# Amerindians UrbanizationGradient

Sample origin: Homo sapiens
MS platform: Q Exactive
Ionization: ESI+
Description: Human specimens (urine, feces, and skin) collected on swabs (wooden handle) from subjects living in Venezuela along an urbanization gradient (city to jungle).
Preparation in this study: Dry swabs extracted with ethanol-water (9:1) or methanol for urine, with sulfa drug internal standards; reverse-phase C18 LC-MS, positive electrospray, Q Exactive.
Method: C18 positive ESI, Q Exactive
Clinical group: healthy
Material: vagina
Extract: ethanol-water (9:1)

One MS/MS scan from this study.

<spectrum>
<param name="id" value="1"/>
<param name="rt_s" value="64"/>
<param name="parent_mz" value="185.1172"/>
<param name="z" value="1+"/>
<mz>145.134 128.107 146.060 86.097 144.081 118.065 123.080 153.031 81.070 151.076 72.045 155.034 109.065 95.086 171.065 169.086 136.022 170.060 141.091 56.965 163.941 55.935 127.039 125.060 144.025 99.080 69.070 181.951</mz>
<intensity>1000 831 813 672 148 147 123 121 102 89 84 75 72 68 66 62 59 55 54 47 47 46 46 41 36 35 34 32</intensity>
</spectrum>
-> Low-mass fragments fit 95.086 C7H11+, 81.070 C6H9+.
